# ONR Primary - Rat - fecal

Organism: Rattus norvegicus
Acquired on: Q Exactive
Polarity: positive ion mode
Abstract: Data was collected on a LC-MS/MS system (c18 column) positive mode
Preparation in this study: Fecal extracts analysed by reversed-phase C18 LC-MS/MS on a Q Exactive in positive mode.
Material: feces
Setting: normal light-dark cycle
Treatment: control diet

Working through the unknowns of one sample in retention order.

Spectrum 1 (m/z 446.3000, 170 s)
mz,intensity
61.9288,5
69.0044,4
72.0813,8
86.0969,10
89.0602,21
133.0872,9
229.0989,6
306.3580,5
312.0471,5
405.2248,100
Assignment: Low-mass fragments fit 89.0602 C4H9O2+, 86.0969 C5H12N+, 72.0813 C4H10N+. Often a marker: 89.0602 (polyethylene glycol unit); isomers are possible. No confident formula. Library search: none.

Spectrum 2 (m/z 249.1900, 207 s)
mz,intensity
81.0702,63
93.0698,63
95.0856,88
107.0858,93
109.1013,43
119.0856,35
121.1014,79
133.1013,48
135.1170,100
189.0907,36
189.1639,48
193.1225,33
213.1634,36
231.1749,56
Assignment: No confident formula. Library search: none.

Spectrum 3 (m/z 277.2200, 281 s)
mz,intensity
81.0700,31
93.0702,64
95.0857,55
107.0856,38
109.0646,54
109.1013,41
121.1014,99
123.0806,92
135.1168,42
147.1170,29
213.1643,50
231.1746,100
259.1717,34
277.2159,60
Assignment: No confident formula. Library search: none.

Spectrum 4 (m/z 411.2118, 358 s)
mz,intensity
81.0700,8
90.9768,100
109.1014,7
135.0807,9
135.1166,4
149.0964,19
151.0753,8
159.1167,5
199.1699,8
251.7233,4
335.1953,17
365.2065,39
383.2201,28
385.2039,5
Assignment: Losses from the precursor: CH2O2 to 365.2065. Low-mass fragments fit 159.1167 C12H15+, 149.0964 C10H13O+, 135.0807 C9H11O+, 109.1014 C8H13+, 81.0700 C6H9+. No confident formula. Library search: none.

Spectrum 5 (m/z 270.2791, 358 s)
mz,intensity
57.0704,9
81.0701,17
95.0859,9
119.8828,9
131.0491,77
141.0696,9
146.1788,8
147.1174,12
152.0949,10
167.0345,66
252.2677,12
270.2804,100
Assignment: The ion is C17H36NO+.

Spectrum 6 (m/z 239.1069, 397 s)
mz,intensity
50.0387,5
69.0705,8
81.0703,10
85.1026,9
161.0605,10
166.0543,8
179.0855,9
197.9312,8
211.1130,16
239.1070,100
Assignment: Best ion formula, uncertain: C16H15O2+.
Annotated peaks: 69.0705 C5H9+ (C11H6O2 lost); 81.0703 C6H9+ (C10H6O2 lost); 161.0605 C10H9O2+ (C6H6 lost); 179.0855 C14H11+ (C2H4O2 lost); 211.1130 C15H15O+ (CO lost); 239.1070 precursor
